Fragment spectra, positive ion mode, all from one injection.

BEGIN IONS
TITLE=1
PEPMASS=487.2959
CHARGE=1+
319.1091 19 C17H20O4P+
375.1718 100 C21H28O4P+
431.2342 14 C25H36O4P+
END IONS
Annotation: [M+H]+ of C29H43O4P; best candidate, uncertain: CC(C)(C)c1cc2c(c(C(C)(C)C)c1)OP(=O)(O)Oc1c(cc(C(C)(C)C)cc1C(C)(C)C)C2. RT = 8.1 min.
Structure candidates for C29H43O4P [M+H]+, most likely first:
- CC(C)(C)c1cc2c(c(C(C)(C)C)c1)OP(=O)(O)Oc1c(cc(C(C)(C)C)cc1C(C)(C)C)C2: 0.54
- CC(C)(C)c1ccc2c(C(C)(C)C)c1Cc1c(C(C)(C)C)ccc(c1C(C)(C)C)OP(=O)(O)O2: 0.04
- COP1(=O)Oc2c(cc(C(C)(C)C)cc2C(C)(C)C)-c2cc(C(C)(C)C)cc(C(C)(C)C)c2O1: 0.04
- CC(C)(C)c1cc2c(c(C(C)(C)C)c1)Cc1c(cc(C(C)(C)C)cc1C(C)(C)C)OP(=O)(O)O2: 0.04
- other: 0.34

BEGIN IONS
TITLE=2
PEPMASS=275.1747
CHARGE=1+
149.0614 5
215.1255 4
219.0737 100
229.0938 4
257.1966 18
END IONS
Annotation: Tentative composition C16H23N2O2+. This scan alone may not settle the call. Some main peaks are unassigned, so the spectrum may be mixed. RT = 8.3 min

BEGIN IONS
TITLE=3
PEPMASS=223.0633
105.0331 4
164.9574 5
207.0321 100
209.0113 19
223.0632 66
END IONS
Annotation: Likely siloxane background ion. RT = 8.2 min

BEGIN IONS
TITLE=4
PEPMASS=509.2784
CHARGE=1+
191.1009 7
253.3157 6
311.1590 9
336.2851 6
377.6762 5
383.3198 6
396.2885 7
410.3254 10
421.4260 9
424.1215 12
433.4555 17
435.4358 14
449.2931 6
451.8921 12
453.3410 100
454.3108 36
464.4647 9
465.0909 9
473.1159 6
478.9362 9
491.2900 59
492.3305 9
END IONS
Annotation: Composition C29H43NaO4P+; not identified further. This ion alone may not settle the call. RT = 8.6 min

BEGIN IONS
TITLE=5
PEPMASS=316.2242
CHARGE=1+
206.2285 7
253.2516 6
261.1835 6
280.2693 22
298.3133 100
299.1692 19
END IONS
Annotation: Composition C18H31NNaO2+; not identified further. This ion alone may not settle the call. Some main peaks are unassigned, so the spectrum may be mixed. RT = 8.5 min

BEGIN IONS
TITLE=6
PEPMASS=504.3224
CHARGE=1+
319.1091 6 C17H20O4P+
375.1718 100 C21H28O4P+
431.2340 66 C25H36O4P+
487.2967 19 C29H44O4P+
END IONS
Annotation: Tentative composition C29H47NO4P+. RT = 8.1 min.
Structure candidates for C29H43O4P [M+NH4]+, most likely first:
- CC(C)(C)c1cc2c(c(C(C)(C)C)c1)OP(=O)(O)Oc1c(cc(C(C)(C)C)cc1C(C)(C)C)C2: 0.47
- other: 0.53

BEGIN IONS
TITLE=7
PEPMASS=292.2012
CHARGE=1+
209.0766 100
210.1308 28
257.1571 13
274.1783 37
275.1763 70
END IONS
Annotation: Composition C16H26N3O2+; not identified further. This scan alone may not settle the call. Some main peaks are unassigned, so the spectrum may be mixed. RT = 8.3 min

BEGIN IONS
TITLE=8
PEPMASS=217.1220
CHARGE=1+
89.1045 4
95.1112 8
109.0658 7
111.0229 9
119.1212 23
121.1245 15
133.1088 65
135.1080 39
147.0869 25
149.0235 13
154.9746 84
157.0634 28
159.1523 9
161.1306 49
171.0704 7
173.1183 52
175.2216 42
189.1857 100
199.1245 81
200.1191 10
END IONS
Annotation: Tentative composition C14H17O2+. This scan alone may not settle the call. Some main peaks are unassigned, so the spectrum may be mixed. RT = 8.6 min

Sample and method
Organism: Homo sapiens
Instrument: LTQ Orbitrap Velos
Preparation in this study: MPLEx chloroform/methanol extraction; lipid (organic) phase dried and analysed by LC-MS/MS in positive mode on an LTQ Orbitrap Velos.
Material: Calu-3 2B4 cells
Treatment: MERS-CoV delta4b mutant infection
Time: 18 hours
Method: lipidomics, positive mode
Study: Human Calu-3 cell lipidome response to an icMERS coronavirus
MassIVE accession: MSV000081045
